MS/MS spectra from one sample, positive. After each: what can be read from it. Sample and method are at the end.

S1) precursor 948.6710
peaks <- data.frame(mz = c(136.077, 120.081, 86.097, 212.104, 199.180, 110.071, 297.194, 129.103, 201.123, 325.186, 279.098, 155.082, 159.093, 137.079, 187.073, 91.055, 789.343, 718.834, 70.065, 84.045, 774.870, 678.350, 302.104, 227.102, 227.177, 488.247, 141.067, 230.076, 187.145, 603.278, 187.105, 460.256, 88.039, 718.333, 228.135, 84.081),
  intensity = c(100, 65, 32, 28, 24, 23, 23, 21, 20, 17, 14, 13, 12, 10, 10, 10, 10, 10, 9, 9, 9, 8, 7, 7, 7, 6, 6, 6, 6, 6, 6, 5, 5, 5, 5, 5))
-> Fragments with one fitting formula: 120.081 C8H10N+, 91.055 C7H7+, 88.039 C3H6NO2+, 86.097 C5H12N+, 84.081 C5H10N+, 84.045 C4H6NO+, 70.065 C4H8N+. Commonly read as 120.081 (phenylalanine immonium), 86.097 (leucine or isoleucine immonium), though other structures fit. Elutes at 4.9 min.

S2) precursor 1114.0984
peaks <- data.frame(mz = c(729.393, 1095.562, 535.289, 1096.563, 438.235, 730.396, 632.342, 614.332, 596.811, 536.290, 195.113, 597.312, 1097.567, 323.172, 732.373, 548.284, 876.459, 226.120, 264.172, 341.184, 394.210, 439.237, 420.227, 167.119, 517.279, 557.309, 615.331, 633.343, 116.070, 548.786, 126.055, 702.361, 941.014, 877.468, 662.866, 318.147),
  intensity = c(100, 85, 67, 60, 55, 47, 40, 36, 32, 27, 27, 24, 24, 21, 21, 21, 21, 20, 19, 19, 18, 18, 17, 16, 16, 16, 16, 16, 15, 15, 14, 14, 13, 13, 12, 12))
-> Fragments with one fitting formula: 116.070 C5H10NO2+. Elutes at 4.4 min.

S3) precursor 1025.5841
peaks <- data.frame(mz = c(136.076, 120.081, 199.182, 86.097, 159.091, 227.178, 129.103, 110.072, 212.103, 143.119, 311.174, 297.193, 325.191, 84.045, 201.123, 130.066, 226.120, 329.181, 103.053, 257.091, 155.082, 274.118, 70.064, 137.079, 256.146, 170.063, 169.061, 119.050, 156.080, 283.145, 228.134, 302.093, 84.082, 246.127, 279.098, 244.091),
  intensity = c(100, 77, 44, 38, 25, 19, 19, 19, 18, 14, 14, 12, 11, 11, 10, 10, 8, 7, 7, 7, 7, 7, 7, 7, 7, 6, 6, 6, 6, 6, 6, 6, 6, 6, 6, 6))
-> Fragments with one fitting formula: 130.066 C9H8N+, 120.081 C8H10N+, 86.097 C5H12N+, 84.082 C5H10N+, 84.045 C4H6NO+. Commonly read as 120.081 (phenylalanine immonium), 86.097 (leucine or isoleucine immonium), though other structures fit. Elutes at 5.1 min.

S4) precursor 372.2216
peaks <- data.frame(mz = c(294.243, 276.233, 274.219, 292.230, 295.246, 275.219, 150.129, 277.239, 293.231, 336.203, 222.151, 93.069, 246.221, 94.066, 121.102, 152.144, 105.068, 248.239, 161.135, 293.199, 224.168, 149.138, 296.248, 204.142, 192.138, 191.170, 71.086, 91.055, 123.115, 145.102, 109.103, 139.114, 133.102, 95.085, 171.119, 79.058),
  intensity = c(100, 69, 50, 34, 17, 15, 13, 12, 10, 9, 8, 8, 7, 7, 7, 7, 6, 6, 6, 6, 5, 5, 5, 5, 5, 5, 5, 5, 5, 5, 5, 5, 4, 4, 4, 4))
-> Formula candidates: C19H34NO4S+ (83% of fragment height). Top candidate: [M+H]+ of C19H33NO4S. Assuming C19H34NO4S+: assigned ions: 336.203 C19H30NO2S+, 294.243 C18H32NO2+, 276.233 C18H30NO+, 248.239 C17H30N+, 246.221 C17H28N+, 222.151 C13H20NO2+, 204.142 C10H22NOS+, 192.138 C12H18NO+, 152.144 C10H18N+, 150.129 C10H16N+, 145.102 C11H13+, 133.102 C10H13+, 121.102 C9H13+, 109.103 C8H13+, 95.085 C7H11+, 94.066 C6H8N+, 93.069 C7H9+, 91.055 C7H7+, 71.086 C5H11+. Elutes at 5.5 min.

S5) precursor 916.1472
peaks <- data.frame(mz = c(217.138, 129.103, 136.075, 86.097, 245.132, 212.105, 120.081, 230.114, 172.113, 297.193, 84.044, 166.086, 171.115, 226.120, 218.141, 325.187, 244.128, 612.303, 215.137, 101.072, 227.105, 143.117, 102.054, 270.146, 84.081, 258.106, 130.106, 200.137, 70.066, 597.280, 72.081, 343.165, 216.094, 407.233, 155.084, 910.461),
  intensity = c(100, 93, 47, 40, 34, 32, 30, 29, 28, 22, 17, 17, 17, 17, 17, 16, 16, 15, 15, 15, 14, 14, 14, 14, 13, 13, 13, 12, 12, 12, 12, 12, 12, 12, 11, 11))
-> Fragments with one fitting formula: 172.113 C12H14N+, 120.081 C8H10N+, 102.054 C4H8NO2+, 101.072 C4H9N2O+, 86.097 C5H12N+, 84.081 C5H10N+, 72.081 C4H10N+, 70.066 C4H8N+. Commonly read as 120.081 (phenylalanine immonium), 86.097 (leucine or isoleucine immonium), though other structures fit. Elutes at 4.7 min.

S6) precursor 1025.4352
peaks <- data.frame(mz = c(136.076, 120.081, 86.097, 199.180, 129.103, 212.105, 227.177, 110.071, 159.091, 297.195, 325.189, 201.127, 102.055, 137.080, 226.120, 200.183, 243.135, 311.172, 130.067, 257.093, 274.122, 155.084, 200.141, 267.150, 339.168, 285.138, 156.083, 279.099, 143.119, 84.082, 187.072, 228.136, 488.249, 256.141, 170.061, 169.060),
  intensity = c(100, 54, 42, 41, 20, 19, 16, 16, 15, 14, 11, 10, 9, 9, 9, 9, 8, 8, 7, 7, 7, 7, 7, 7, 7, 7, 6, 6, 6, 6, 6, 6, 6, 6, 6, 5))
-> Fragments with one fitting formula: 130.067 C9H8N+, 120.081 C8H10N+, 102.055 C4H8NO2+, 86.097 C5H12N+, 84.082 C5H10N+. Commonly read as 120.081 (phenylalanine immonium), 86.097 (leucine or isoleucine immonium), though other structures fit. Elutes at 5.0 min.

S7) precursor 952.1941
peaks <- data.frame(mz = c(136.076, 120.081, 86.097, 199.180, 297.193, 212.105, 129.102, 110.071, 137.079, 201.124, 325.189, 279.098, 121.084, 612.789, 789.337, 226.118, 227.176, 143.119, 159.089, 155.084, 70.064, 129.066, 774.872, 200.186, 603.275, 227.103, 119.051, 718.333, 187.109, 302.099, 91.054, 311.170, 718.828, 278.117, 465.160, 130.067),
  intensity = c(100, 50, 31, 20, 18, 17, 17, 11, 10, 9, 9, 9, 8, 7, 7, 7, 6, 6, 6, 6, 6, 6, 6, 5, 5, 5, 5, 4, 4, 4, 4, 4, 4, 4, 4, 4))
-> Fragments with one fitting formula: 120.081 C8H10N+, 86.097 C5H12N+, 70.064 C4H8N+. Commonly read as 120.081 (phenylalanine immonium), 86.097 (leucine or isoleucine immonium), though other structures fit. Elutes at 4.9 min.

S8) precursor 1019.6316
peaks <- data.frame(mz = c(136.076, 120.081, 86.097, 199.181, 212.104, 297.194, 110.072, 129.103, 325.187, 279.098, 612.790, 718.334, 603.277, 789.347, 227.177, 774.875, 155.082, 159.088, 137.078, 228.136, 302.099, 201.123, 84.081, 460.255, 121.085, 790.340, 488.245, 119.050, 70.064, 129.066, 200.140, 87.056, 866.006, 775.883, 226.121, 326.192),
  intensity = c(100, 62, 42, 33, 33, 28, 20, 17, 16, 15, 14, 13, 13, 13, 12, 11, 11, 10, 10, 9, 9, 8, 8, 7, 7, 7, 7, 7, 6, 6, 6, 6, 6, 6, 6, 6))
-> Fragments with one fitting formula: 120.081 C8H10N+, 87.056 C3H7N2O+, 86.097 C5H12N+, 84.081 C5H10N+. Commonly read as 120.081 (phenylalanine immonium), 86.097 (leucine or isoleucine immonium), though other structures fit. Elutes at 4.8 min.

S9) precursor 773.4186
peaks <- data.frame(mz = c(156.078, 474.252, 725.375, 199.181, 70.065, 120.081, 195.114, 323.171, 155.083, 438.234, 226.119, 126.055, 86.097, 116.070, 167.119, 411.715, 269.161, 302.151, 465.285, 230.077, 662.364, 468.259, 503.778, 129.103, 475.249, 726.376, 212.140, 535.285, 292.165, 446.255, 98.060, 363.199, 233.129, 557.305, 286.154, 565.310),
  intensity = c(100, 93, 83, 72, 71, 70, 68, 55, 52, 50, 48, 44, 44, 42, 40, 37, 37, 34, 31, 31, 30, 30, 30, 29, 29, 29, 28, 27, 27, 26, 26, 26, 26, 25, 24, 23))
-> Fragments with one fitting formula: 120.081 C8H10N+, 116.070 C5H10NO2+, 86.097 C5H12N+, 70.065 C4H8N+. Commonly read as 120.081 (phenylalanine immonium), 86.097 (leucine or isoleucine immonium), 70.065 (proline immonium), though other structures fit. Elutes at 4.5 min.

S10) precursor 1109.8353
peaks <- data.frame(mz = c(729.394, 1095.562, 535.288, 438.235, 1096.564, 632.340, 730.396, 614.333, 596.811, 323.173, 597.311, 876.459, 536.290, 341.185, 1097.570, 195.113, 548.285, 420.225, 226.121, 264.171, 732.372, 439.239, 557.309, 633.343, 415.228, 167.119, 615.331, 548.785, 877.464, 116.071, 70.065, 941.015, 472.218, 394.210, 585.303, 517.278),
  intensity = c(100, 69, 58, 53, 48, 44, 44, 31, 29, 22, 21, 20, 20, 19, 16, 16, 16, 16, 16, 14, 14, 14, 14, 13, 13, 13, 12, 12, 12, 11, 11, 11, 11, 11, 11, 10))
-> Fragments with one fitting formula: 116.071 C5H10NO2+, 70.065 C4H8N+. Elutes at 4.4 min.

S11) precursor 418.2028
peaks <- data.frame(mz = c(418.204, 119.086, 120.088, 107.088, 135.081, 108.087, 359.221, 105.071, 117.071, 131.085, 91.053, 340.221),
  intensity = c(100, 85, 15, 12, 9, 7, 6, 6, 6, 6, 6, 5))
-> Fragments with one fitting formula: 119.086 C9H11+, 117.071 C9H9+, 105.071 C8H9+. Elutes at 5.9 min.

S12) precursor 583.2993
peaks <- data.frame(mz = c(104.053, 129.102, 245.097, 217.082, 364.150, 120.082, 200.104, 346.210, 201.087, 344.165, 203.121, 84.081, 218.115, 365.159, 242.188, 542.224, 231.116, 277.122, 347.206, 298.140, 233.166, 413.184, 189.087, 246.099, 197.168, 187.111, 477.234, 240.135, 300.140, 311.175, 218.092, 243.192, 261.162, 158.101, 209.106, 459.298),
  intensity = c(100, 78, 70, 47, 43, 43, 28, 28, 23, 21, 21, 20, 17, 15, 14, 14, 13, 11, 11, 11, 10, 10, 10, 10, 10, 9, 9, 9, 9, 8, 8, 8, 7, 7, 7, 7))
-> Fragments with one fitting formula: 120.082 C8H10N+, 84.081 C5H10N+. Commonly read as 120.082 (phenylalanine immonium), 84.081 (lysine or pipecolate immonium), though other structures fit. Elutes at 4.4 min.

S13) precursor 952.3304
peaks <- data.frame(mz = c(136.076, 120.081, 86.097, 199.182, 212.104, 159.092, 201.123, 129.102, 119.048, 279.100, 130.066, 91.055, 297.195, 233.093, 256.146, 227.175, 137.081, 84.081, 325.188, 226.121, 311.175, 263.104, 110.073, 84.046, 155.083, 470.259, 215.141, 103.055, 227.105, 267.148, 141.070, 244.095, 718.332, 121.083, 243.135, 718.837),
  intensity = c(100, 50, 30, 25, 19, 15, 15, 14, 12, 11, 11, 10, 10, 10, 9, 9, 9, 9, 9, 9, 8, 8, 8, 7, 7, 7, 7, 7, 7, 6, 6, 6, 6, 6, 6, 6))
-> Fragments with one fitting formula: 130.066 C9H8N+, 120.081 C8H10N+, 103.055 C8H7+, 91.055 C7H7+, 86.097 C5H12N+, 84.081 C5H10N+. Commonly read as 120.081 (phenylalanine immonium), 86.097 (leucine or isoleucine immonium), though other structures fit. Elutes at 5.0 min.

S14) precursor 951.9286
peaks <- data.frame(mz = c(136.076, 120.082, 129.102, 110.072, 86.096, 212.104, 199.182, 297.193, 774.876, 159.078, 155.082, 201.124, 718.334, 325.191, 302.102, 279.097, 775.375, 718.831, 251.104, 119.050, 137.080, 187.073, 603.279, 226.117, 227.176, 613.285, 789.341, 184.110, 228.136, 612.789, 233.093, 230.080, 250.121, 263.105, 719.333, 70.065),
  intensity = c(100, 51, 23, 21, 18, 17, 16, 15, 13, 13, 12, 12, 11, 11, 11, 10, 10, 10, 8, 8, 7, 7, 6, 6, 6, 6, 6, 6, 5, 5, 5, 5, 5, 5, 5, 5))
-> Fragments with one fitting formula: 120.082 C8H10N+, 86.096 C5H12N+. Commonly read as 120.082 (phenylalanine immonium), 86.096 (leucine or isoleucine immonium), though other structures fit. Elutes at 4.7 min.

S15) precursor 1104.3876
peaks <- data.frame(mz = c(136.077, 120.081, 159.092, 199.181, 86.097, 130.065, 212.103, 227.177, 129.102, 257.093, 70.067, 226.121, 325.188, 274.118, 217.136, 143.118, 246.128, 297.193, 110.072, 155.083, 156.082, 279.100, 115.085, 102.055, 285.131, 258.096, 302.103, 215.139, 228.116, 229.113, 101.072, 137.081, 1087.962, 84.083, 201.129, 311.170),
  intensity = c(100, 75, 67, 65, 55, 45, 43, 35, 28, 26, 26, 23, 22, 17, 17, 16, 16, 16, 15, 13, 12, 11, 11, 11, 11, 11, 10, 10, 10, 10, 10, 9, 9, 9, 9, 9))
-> Fragments with one fitting formula: 159.092 C10H11N2+, 156.082 C11H10N+, 102.055 C4H8NO2+, 101.072 C4H9N2O+, 86.097 C5H12N+, 70.067 C4H8N+. Commonly read as 159.092 (tryptophan immonium), 86.097 (leucine or isoleucine immonium), 70.067 (proline immonium), though other structures fit. Elutes at 5.1 min.

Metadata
Organism: Homo sapiens
Instrument: maXis
Method: Vials
Material: saliva
Time: time point 1
Treatment: before tooth brushing
Extract: methanol
Project: SEED - Saliva Metabolomics
